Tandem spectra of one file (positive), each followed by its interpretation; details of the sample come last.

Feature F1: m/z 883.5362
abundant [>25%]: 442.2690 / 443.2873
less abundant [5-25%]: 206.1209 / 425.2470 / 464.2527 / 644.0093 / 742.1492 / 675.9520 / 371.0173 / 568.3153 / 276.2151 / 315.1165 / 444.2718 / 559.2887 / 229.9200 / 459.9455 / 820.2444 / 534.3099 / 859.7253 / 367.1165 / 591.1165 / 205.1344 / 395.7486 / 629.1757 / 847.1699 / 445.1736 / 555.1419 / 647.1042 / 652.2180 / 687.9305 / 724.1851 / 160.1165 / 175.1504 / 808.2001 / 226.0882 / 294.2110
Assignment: Best ion formula, uncertain: C50H71N6O8+. This ion alone may not settle the call. Confidence 0.56. RT 175 s.
Peaks:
- 568.3153 C35H42N3O4+
- 559.2887 C32H39N4O5+
- 534.3099 C35H40N3O2+
- 464.2527 C27H34N3O4+
- 445.1736 C26H25N2O5+
- 442.2690 C25H36N3O4+
- 425.2470 C30H33O2+
- 276.2151 C14H30NO4+

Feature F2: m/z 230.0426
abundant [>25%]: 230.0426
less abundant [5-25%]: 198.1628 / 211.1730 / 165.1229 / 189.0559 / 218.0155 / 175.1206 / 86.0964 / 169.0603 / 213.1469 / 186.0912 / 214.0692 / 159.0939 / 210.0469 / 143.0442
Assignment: Composition C10H9NNaO4+; not identified further. This ion alone may not settle the call. RT 140 s.

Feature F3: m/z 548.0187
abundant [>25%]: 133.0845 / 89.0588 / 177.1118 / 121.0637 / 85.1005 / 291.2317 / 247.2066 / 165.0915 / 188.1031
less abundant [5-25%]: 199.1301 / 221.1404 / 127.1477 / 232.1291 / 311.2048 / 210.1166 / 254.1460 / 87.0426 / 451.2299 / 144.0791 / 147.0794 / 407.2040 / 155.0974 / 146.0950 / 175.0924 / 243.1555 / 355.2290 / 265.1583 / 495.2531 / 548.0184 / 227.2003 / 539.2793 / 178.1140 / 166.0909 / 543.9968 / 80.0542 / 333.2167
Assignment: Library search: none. Formula: undetermined. Small ions: 127.1477 C9H19+, 85.1005 C6H13+. RT 377 s.

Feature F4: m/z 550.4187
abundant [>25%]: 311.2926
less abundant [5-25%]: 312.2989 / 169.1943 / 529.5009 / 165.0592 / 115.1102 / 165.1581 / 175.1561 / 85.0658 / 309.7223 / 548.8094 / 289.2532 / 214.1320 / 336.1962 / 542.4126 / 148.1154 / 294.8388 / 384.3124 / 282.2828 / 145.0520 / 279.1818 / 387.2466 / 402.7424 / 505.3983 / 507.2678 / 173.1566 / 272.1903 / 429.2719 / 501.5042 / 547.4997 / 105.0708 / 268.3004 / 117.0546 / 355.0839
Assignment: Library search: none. Formula: undetermined. Small ions: 169.1943 C12H25+, 117.0546 C5H9O3+. RT 512 s.

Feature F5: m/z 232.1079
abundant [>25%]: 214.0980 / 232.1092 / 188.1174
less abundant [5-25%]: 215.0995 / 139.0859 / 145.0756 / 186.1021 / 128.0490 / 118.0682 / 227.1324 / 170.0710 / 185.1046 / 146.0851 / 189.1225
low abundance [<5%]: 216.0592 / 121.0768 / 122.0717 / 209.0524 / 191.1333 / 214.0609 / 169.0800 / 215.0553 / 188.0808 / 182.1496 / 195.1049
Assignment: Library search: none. Formula: undetermined. Neutral losses: CO2 to 188.1174. Small ions: 170.0710 C10H8N3+, 145.0756 C9H9N2+, 139.0859 C7H11N2O+, 128.0490 C9H6N+. RT 188 s.

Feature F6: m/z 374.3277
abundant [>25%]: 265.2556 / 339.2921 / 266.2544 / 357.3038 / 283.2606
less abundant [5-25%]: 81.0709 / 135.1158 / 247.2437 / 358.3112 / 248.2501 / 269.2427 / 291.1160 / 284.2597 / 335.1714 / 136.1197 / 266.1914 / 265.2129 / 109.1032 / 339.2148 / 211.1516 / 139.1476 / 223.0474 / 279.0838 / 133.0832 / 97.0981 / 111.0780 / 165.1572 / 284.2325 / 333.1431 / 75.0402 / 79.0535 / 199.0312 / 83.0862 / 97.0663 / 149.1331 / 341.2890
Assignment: Composition C21H44NO4+; not identified further. This scan alone may not settle the call. RT 444 s.

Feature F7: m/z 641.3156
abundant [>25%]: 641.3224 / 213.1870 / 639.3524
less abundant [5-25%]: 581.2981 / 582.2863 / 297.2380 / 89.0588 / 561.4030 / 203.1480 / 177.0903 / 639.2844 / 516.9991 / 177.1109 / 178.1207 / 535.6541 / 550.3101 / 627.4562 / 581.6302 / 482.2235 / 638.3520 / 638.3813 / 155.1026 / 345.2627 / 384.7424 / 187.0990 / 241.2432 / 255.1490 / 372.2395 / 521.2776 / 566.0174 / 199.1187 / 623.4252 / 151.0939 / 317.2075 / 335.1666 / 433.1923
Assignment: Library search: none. Formula: undetermined. Neutral losses: C12H20O10 to 317.2075. RT 363 s.

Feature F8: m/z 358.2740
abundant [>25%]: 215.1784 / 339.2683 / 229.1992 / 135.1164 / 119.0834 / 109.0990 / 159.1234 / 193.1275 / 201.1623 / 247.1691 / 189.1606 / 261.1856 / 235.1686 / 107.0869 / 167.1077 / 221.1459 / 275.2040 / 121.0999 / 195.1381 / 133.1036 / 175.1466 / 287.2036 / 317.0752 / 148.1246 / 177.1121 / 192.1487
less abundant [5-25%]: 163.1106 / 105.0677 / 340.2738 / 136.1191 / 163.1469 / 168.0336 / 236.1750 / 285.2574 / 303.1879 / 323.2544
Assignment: Composition C23H36NO2+; not identified further. RT 279 s.

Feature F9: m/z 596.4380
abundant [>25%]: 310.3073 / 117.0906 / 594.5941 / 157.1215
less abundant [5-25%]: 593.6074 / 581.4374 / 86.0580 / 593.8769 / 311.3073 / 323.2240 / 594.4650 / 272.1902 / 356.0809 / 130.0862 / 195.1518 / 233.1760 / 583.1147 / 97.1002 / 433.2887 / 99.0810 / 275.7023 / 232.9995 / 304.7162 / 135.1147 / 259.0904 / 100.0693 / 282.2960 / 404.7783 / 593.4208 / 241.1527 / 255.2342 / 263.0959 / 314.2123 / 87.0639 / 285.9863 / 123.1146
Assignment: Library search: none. Formula: undetermined. Small ions: 157.1215 C9H17O2+, 130.0862 C6H12NO2+, 117.0906 C6H13O2+. RT 543 s.

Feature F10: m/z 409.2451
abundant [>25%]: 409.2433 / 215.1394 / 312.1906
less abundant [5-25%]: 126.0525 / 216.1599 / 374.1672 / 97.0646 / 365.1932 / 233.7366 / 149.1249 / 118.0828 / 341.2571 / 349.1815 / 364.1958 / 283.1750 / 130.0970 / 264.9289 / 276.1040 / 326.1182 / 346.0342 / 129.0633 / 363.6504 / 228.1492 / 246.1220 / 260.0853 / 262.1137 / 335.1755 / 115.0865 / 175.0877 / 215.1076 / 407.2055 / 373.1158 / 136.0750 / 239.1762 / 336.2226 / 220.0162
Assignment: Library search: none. Formula: undetermined. Small ions: 136.0750 C8H10NO+, 130.0970 C5H12N3O+, 115.0865 C5H11N2O+, 97.0646 C6H9O+. Often a marker: 136.0750 (tyrosine immonium); isomers are possible. RT 141 s.

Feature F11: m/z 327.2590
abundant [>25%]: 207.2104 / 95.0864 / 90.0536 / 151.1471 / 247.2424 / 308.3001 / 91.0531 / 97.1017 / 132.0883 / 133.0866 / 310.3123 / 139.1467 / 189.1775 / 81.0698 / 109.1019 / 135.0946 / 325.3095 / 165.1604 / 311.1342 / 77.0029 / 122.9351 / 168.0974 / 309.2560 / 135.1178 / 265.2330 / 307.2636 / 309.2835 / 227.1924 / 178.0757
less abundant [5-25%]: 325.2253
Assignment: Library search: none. Formula: undetermined. Small ions: 81.0698 C6H9+. RT 423 s.

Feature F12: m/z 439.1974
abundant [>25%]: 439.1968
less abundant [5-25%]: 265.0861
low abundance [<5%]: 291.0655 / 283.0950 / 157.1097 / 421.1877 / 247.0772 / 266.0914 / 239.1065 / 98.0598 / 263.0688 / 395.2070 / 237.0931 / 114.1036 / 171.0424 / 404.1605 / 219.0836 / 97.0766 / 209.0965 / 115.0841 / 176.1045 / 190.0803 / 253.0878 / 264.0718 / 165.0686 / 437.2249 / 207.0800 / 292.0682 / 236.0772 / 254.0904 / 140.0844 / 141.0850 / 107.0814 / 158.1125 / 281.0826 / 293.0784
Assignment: Best ion formula, uncertain: C23H27N4O5+. RT 195 s.

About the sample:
Organism or sample type: Homo sapiens
Instrument: maXis
Study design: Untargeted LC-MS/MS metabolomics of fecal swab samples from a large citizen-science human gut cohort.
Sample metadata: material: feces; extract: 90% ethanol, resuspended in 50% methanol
Data set: AmericanGut3K dataset
MassIVE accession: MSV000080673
